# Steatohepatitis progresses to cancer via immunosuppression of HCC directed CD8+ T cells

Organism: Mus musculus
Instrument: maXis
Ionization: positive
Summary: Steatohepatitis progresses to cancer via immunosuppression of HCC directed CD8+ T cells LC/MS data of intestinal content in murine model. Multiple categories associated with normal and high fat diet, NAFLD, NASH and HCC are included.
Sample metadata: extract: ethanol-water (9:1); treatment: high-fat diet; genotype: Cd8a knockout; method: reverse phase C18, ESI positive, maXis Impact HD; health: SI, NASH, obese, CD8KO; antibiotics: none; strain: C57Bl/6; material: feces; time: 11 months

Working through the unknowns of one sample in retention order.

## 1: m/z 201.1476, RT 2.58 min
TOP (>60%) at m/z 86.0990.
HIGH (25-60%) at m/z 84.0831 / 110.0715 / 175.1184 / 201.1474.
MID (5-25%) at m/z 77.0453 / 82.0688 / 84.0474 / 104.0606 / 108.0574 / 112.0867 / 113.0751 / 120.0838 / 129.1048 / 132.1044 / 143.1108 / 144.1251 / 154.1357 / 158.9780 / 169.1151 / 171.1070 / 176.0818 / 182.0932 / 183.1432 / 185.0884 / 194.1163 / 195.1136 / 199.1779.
By mass alone: 144.1251 C5H14N5+, 112.0867 C5H10N3+, 110.0715 C5H8N3+. Possible markers: 110.0715 (histidine immonium).

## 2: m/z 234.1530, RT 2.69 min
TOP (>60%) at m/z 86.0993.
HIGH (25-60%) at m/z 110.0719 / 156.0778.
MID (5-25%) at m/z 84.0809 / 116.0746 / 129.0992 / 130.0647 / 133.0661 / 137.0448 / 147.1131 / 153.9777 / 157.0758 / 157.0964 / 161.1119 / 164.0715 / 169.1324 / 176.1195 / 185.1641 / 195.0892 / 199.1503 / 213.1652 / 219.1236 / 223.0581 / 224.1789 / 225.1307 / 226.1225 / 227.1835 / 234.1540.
By mass alone: 84.0809 C5H10N+. Possible markers: 84.0809 (lysine or pipecolate immonium).

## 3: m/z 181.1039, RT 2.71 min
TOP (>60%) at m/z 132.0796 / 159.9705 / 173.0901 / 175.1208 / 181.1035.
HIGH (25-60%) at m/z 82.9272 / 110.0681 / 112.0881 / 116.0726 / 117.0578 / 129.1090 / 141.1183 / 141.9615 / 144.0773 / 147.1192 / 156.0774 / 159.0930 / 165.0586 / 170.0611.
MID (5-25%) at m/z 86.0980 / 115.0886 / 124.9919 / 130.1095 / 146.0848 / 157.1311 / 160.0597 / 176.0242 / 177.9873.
Unknown.

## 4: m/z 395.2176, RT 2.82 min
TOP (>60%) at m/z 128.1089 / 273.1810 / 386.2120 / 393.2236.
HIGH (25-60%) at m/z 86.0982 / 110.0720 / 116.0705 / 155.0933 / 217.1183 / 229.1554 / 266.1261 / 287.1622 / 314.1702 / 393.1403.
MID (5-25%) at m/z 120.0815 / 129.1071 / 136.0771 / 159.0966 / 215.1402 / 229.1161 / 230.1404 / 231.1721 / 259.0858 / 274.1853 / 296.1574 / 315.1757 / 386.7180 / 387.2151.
By mass alone: 155.0933 C6H11N4O+, 120.0815 C8H10N+, 116.0705 C5H10NO2+. Possible markers: 120.0815 (phenylalanine immonium).

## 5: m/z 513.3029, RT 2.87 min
TOP (>60%) at m/z 213.1241 [C10H17N2O3+] / 229.1557 [C11H21N2O3+].
HIGH (25-60%) at m/z 285.1549.
MID (5-25%) at m/z 86.1005 / 116.0718 [C5H10NO2+] / 158.0919 / 171.1492 [C9H19N2O+] / 186.0867 / 197.1260 [C5H17N4O4+] / 199.1436 / 214.1270 / 215.1362 / 230.1601 / 298.2123 / 312.1932 [C15H26N3O4+] / 510.3286 / 511.3286 / 511.7778 / 513.3029 [precursor].
LOW (<5%) at m/z 141.0655 / 155.0822 [C7H11N2O2+] / 183.1479 / 201.1193 / 213.0838 / 226.1215 / 257.1619 / 286.1645 / 328.2221.
Best ion formula, uncertain: C23H41N6O7+. A better scan would help confirm this. (p = 0.69)

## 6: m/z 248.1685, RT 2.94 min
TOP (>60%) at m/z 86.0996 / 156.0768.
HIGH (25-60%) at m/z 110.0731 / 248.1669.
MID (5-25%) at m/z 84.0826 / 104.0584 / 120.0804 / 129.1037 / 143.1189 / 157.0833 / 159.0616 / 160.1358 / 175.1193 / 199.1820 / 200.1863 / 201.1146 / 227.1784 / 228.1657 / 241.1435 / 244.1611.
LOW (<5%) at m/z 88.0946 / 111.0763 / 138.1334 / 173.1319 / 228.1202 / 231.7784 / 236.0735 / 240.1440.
No confident match or formula.

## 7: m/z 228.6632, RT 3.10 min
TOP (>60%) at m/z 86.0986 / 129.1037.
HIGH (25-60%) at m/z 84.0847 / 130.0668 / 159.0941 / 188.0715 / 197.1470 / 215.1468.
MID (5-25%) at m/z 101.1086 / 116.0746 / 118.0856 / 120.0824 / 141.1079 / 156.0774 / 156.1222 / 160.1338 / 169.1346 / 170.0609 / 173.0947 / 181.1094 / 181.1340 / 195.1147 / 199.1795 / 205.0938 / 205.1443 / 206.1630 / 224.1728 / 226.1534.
No annotation.

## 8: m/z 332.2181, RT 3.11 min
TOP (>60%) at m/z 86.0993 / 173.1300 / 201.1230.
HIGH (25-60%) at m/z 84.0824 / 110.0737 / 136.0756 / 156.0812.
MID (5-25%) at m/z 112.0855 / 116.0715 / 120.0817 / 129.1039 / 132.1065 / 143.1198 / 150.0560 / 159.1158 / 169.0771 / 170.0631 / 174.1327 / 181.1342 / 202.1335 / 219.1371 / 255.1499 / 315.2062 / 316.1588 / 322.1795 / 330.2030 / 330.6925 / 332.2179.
Composition C15H30N3O5+; not identified further. A better scan would help confirm this.
